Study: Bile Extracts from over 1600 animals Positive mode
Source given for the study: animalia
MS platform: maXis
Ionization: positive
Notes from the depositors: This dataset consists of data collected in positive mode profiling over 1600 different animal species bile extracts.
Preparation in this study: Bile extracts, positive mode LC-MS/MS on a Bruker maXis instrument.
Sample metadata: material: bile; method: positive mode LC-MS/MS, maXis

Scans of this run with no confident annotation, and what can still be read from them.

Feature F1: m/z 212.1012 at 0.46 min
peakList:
  96.0694: 4.66
  107.0468: 4.66
  109.0736: 14.81
  124.0861: 100.00  # C6H10N3+ (C3H4O3 lost)
  125.0668: 4.66
  134.0538: 4.11
  135.0526: 6.25
  148.0902: 6.92
  150.0534: 7.09  # C8H8NO2+ (CH6N2O lost)
  166.0894: 7.09
  170.0918: 19.80  # C7H12N3O2+ (C2H2O lost)
  171.0997: 4.57
Best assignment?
Likely formula C9H13N3O3 ([M+H]+, ion C9H14N3O3+). Likely class: Carboxylic acids and derivatives. This scan alone may not settle the call.

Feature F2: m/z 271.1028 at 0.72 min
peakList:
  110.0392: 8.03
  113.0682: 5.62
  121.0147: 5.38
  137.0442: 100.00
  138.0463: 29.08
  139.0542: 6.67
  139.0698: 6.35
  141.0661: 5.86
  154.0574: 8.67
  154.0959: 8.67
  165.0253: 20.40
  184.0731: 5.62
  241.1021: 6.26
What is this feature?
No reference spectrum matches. Tentative formulas, best first: C10H15N4O5+ (66% of fragment height).

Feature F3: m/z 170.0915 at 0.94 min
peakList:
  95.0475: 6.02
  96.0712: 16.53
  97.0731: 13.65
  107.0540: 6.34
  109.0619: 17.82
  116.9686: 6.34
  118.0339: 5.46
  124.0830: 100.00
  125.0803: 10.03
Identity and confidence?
Likely formula C7H11N3O2 ([M+H]+, ion C7H12N3O2+).

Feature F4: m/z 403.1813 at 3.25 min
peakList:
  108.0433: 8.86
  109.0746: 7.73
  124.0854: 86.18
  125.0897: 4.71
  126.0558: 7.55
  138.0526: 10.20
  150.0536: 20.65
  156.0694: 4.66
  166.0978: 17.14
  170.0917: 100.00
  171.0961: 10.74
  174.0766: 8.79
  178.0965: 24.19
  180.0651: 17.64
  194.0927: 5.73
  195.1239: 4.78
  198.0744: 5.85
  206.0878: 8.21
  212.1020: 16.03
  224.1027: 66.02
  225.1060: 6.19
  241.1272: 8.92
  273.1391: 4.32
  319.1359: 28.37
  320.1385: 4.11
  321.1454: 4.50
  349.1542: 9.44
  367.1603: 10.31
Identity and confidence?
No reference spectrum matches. No formula scored well. Precursor loses 2 H2O to 367.1603. By mass alone: 126.0558 C6H8NO2+.

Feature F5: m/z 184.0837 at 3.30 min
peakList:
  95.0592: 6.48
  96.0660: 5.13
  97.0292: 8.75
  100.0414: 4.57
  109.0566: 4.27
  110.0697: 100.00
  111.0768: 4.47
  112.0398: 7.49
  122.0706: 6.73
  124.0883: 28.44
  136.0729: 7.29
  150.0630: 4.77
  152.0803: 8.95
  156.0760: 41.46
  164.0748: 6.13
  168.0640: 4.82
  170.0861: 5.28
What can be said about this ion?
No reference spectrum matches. No formula scored well. By mass alone: 112.0398 C5H6NO2+.

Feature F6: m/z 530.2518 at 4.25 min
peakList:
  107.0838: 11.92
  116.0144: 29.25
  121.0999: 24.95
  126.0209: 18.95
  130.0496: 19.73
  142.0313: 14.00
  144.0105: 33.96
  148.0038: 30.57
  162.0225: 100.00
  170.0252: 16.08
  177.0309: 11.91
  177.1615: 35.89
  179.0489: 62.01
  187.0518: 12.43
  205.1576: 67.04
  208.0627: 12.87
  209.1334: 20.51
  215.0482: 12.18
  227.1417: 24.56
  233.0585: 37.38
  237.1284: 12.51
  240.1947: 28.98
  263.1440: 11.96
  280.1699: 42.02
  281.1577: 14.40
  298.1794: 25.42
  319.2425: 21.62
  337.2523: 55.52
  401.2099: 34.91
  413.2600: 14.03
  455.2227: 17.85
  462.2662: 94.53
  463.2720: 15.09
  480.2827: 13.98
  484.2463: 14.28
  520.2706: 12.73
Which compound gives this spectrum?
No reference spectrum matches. No formula scored well. Precursor loses CH2O2 to 484.2463, C5H7NO3 to 401.2099. By mass alone: 130.0496 C5H8NO3+.

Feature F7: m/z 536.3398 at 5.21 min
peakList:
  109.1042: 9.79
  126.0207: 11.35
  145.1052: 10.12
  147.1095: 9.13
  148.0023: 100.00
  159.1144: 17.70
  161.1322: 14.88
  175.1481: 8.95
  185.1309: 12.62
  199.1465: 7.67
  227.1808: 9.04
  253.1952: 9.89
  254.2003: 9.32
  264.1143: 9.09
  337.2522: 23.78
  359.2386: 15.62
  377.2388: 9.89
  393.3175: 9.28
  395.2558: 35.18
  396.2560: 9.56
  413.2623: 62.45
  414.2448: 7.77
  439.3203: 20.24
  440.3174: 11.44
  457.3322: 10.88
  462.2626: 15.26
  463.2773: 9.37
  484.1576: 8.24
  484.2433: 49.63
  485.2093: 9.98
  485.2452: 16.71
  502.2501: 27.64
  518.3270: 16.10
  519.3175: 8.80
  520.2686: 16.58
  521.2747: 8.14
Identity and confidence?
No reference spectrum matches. No formula scored well. Precursor loses H2O to 518.3270. By mass alone: 161.1322 C12H17+.

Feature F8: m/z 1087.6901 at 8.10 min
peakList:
  158.9629: 4.38
  184.0444: 3.63  # C4H10NO7+
  184.0876: 4.33
  204.0856: 4.87  # C8H14NO5+
  270.9530: 3.83  # C3H4NaO13+
  270.9809: 7.90
  301.1367: 4.38
  336.8884: 3.88
  420.8921: 3.63
  463.1947: 4.43
  472.9150: 4.08
  538.5202: 3.53
  608.8654: 3.33
  624.5686: 4.72
  664.4606: 6.46
  723.4235: 4.23
  723.4966: 4.62
  723.5424: 8.85
  808.5994: 7.06
  1087.6924: 100.00  # C54H100N2NaO18+ (precursor)
Best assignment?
[M+Na]+ of C54H100N2O18; a weak lead is CCCCCCCCCCCCCC=CC(O)C(COC1OC(CO)C(OC2OC(CO)C(O)C(OC3OC(CO)C(O)C(O)C3NC(C)=O)C2O)C(O)C1O)NC(=O)CCCCCCCCCCCCCCC or something close to it. Likely class: Sphingolipids. Another ion of the same compound would help confirm this.

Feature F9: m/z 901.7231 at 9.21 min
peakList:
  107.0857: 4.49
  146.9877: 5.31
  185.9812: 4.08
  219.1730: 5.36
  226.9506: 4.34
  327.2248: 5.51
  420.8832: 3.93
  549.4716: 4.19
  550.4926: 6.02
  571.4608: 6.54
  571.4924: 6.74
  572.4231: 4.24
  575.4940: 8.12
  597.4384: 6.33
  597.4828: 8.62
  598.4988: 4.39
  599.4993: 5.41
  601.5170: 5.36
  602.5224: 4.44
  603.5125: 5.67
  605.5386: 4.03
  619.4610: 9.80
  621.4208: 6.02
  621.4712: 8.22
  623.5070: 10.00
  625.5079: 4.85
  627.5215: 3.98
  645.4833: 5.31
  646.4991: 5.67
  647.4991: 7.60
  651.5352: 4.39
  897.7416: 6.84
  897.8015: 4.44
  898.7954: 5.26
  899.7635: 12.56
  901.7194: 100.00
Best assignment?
Best ion formula, uncertain: C57H98NaO6+.

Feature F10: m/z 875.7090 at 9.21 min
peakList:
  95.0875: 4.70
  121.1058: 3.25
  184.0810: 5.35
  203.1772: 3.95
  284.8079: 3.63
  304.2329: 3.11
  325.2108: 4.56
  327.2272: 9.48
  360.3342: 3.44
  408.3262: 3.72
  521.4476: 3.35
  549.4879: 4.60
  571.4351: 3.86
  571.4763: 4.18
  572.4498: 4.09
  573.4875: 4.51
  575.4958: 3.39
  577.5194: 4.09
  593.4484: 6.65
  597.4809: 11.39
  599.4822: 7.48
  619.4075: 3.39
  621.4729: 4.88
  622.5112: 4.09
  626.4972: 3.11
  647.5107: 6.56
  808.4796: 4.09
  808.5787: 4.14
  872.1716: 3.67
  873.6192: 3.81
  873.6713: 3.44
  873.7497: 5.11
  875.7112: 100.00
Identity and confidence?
Best ion formula, uncertain: C57H95O6+.

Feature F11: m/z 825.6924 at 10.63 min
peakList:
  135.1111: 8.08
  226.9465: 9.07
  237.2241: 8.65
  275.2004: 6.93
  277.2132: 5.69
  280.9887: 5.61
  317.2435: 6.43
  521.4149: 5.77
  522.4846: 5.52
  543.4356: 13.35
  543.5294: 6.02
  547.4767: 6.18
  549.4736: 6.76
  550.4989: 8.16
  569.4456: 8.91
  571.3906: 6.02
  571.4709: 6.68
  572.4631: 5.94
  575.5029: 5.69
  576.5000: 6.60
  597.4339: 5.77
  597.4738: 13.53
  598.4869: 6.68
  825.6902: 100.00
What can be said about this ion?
Best ion formula, uncertain: C51H94NaO6+.
